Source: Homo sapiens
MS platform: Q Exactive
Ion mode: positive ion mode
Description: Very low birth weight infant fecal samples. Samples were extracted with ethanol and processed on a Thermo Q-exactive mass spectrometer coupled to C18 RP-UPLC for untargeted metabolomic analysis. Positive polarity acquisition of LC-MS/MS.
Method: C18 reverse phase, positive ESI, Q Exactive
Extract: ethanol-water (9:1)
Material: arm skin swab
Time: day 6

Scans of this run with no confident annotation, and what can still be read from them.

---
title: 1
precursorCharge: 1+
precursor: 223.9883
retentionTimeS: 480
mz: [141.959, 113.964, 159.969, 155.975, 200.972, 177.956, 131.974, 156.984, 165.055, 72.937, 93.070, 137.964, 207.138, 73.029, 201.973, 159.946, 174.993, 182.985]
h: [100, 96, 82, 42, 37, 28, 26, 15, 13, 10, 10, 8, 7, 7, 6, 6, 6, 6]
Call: Likely inorganic or metal-containing ion.

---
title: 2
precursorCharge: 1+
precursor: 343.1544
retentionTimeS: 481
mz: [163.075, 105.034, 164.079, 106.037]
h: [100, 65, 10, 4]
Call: Tentatively Di(propylene glycol) dibenzoate, CC(COCC(C)OC(=O)c1ccccc1)OC(=O)c1ccccc1 (C20H22O5, [M+H]+). Likely class: Benzene and substituted derivatives.
Possible structures for C20H22O5 [M+H]+ (probability): 0.61 Di(propylene glycol) dibenzoate, CC(COCC(C)OC(=O)c1ccccc1)OC(=O)c1ccccc1; 0.11 2-(2-benzoyloxypropoxy)propyl benzoate, CC(COC(=O)c1ccccc1)OCC(C)OC(=O)c1ccccc1; 0.10 3-(3-benzoyloxypropoxy)propyl benzoate, O=C(OCCCOCCCOC(=O)c1ccccc1)c1ccccc1; 0.09 2-(1-benzoyloxypropan-2-yloxy)propyl benzoate, CC(COC(=O)c1ccccc1)OC(C)COC(=O)c1ccccc1; 0.09 not listed
Fragment ions: 105.034 C7H5O+; 163.075 C10H11O2+ loss of C10H12O3

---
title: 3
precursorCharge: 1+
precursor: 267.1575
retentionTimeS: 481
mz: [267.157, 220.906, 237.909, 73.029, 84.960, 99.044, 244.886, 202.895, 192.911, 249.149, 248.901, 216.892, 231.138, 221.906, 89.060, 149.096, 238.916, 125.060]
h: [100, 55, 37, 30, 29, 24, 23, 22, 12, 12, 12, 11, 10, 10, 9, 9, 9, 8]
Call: Low-mass fragments fit 89.060 C4H9O2+, 73.029 C3H5O2+. Possible markers: 89.060 (polyethylene glycol unit). Formula: undetermined. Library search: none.

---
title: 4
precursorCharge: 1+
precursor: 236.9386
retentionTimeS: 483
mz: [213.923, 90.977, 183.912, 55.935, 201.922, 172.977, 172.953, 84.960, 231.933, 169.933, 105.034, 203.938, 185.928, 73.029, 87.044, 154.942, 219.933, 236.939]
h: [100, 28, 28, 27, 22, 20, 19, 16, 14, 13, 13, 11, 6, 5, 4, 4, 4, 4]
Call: Likely inorganic or metal-containing ion.

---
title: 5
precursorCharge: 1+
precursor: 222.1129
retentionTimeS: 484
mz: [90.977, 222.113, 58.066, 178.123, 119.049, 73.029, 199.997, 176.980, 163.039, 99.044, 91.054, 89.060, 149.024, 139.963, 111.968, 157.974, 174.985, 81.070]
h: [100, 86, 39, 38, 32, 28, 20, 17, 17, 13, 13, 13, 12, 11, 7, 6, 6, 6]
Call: Best ion formula, uncertain: C12H16NO3+.
Fragment ions: 58.066 C3H8N+ loss of C9H8O3; 73.029 C3H5O2+ loss of C9H11NO; 81.070 C6H9+ loss of C6H7NO3; 91.054 C7H7+ loss of C5H9NO3; 99.044 C5H7O2+ loss of C7H9NO; 119.049 C8H7O+ loss of C4H9NO2; 149.024 C8H5O3+ loss of C4H11N; 163.039 C9H7O3+ loss of C3H9N; 178.123 C11H16NO+ loss of CO2; 222.113 C12H16NO3+ (precursor)

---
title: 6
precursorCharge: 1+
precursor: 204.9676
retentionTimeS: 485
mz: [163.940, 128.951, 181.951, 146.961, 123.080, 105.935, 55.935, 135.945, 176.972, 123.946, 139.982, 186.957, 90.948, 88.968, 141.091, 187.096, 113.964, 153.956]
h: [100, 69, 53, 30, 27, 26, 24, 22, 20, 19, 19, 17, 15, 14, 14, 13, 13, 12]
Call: Likely inorganic or metal-containing ion.

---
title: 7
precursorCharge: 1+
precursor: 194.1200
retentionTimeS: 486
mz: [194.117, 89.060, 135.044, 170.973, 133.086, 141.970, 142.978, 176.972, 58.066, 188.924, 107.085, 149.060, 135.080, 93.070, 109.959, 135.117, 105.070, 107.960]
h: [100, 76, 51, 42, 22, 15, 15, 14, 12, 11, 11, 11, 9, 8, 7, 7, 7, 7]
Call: C11H16NO2+; most likely C11H15NO2 as [M+H]+. No structure assigned.
Fragment ions: 58.066 C3H8N+ loss of C8H8O2; 93.070 C7H9+ loss of C4H7NO2; 105.070 C8H9+ loss of C3H7NO2; 107.085 C8H11+ loss of C3H5NO2; 135.044 C8H7O2+ loss of C3H9N; 135.080 C9H11O+ loss of C2H5NO; 135.117 C10H15+ loss of CHNO2; 149.060 C9H9O2+ loss of C2H7N; 194.117 C11H16NO2+ (precursor)

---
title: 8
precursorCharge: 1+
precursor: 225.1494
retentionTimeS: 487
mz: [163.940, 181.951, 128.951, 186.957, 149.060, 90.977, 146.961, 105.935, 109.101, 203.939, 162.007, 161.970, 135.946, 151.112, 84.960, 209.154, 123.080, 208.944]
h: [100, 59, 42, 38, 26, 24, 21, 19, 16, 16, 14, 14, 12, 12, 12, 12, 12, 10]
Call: Best ion formula, uncertain: C13H21O3+. A better scan would help confirm this. Much of the strong signal is not assigned to this ion.
